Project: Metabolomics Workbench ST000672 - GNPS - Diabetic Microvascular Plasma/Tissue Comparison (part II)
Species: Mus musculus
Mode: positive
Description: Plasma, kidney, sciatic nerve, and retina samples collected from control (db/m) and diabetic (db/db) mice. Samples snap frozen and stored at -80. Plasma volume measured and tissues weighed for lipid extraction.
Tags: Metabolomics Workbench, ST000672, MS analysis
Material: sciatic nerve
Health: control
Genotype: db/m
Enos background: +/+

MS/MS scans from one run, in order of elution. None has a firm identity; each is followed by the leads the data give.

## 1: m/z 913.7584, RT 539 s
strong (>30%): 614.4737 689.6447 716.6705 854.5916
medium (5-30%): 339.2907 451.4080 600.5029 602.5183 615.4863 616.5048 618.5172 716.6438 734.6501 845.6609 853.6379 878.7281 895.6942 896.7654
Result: Best ion formula, uncertain: C57H102NO7+. The selected precursor is its M+1 isotope peak.

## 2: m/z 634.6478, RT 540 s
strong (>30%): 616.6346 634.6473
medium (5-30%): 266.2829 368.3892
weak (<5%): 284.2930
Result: Ion formula C42H84NO2+; adduct and structure open.
Peak assignments: m/z 266.2829 C18H36N+ | m/z 284.2930 C18H38NO+ | m/z 368.3892 C24H50NO+ | m/z 634.6473 C42H84NO2+ (precursor)

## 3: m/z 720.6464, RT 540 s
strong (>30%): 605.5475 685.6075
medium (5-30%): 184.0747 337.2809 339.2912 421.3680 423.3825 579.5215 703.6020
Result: Best ion formula, uncertain: C45H86NO5+.
Peak assignments: m/z 184.0747 C12H10NO+ | m/z 339.2912 C21H39O3+ | m/z 421.3680 C27H49O3+ | m/z 423.3825 C27H51O3+ | m/z 605.5475 C39H73O4+

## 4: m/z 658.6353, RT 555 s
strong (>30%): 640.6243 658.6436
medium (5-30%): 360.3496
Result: Likely inorganic or metal-containing ion.

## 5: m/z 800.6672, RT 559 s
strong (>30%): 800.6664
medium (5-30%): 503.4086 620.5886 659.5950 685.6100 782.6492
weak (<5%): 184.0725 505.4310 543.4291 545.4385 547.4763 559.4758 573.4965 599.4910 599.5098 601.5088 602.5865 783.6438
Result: Losses from the precursor: NH3 to 783.6438.

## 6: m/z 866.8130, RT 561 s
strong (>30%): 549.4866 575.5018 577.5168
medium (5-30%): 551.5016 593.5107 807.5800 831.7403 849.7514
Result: Best ion formula, uncertain: C54H108NO6+. Some main peaks are unassigned, so the spectrum may be mixed.

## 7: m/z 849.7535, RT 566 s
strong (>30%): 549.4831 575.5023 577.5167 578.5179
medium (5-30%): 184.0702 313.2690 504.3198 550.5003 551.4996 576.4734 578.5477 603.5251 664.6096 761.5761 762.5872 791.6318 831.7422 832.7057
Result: Best ion formula, uncertain: C53H101O7+.

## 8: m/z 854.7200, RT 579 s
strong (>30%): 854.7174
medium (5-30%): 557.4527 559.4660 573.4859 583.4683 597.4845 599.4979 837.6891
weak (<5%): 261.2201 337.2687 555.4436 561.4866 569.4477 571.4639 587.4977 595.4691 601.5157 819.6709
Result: Ion formula C54H96NO6+; adduct and structure open.

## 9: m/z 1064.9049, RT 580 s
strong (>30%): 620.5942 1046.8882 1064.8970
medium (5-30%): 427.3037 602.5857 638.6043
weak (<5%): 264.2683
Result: Likely formula C64H121NO10 ([M+H]+, ion C64H122NO10+).

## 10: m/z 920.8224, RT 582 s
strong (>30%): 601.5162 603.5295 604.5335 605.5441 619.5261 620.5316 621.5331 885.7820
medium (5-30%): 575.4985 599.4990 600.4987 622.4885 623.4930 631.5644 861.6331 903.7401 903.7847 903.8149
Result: Best ion formula, uncertain: C57H110NO7+. A better scan would help confirm this.

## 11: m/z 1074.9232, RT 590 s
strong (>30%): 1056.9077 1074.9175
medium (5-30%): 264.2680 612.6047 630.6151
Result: Likely formula C66H123NO9 ([M+H]+, ion C66H124NO9+).

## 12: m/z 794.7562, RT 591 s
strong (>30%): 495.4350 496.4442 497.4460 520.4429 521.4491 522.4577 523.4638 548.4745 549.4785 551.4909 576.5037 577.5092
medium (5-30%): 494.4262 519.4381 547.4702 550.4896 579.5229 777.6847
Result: Best ion formula, uncertain: C50H100NO5+.

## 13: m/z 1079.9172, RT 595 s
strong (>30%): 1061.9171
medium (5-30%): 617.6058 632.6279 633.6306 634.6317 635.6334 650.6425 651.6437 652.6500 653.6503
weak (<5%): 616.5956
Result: Likely formula C65H123NO10 ([M+H]+, ion C65H124NO10+). The selected precursor is its M+1 isotope peak.

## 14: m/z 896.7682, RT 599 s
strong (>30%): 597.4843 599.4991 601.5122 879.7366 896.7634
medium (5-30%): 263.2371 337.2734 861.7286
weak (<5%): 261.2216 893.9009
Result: Ion formula C57H102NO6+; adduct and structure open.

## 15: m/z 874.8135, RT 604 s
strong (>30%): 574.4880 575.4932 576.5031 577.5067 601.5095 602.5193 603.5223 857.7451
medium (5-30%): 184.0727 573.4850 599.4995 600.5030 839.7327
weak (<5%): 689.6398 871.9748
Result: Best ion formula, uncertain: C56H108NO5+.

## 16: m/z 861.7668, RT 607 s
strong (>30%): 861.7653
medium (5-30%): 561.4835 562.4890 563.5012 564.5041 575.5020 576.5034 590.5201 602.5181
weak (<5%): 573.4874 574.4904 587.4999 588.5037 589.5178 601.5142 760.5820 844.7421 851.7068
Result: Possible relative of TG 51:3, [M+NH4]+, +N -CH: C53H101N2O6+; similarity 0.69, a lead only. Losses from the precursor: NH3 to 844.7421.

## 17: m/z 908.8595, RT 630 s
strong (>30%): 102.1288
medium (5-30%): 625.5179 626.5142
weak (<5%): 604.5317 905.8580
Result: Best ion formula, uncertain: C57H114NO6+.

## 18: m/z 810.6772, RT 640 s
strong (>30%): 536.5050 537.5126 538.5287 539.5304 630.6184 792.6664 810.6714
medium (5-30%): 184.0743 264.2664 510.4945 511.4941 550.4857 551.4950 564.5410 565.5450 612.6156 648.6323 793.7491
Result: Probably HexCer 42:2;O2, C48H91NO8, as [M+H]+.
Peak assignments: m/z 536.5050 C34H66NO3+ | m/z 550.4857 C34H64NO4+ | m/z 630.6184 C42H80NO2+ | m/z 648.6323 C42H82NO3+ | m/z 792.6664 C48H90NO7+ (H2O lost)

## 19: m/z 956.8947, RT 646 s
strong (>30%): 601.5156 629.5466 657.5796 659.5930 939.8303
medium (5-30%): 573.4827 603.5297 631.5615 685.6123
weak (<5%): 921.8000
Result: Best ion formula, uncertain: C62H118NO5+.
Peak assignments: m/z 601.5156 C39H69O4+ | m/z 629.5466 C41H73O4+ | m/z 657.5796 C43H77O4+ | m/z 659.5930 C43H79O4+ | m/z 685.6123 C45H81O4+

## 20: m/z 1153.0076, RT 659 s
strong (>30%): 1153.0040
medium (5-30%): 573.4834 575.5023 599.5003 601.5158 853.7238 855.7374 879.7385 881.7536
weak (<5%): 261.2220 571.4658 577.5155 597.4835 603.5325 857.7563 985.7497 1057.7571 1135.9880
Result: Likely formula C73H130O8 ([M+NH4]+, ion C73H134NO8+).

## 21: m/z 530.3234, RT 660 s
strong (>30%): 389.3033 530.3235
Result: Best ion formula, uncertain: C27H49NO7P+. Class: Glycerophospholipids.
Peak assignments: m/z 389.3033 C25H41O3+ | m/z 530.3235 C27H49NO7P+ (precursor)

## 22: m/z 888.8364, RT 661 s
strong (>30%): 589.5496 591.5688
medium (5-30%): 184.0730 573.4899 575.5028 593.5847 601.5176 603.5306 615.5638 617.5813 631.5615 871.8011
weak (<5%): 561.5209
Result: Best ion formula, uncertain: C57H110NO5+.

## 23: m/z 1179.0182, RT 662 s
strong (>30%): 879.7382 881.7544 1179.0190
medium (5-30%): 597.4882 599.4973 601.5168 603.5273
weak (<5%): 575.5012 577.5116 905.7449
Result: Best ion formula, uncertain: C75H136NO8+.
Peak assignments: m/z 879.7382 C57H99O6+ | m/z 881.7544 C57H101O6+ | m/z 1179.0190 C75H136NO8+ (precursor)
Ranked candidates for C75H132O8 [M+NH4]+: 11% CCC=CCC=CCC=CCCCCCCCC(=O)OC(COC(=O)CCCCCCCC=CCC=CCCCCC)COC(=O)CCCCCC(CCCCCCCCCCC)OC(=O)CCCCCCCC=CCCCCCCCC (in silico) | 89% other

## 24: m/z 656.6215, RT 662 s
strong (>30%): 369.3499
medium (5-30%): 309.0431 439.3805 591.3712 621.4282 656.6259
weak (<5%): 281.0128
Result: Best ion formula, uncertain: C44H80NO2+. The selected precursor is its M+2 isotope peak.

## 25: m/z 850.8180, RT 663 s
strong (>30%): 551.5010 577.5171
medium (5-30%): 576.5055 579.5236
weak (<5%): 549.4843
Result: Best ion formula, uncertain: C54H108NO5+.
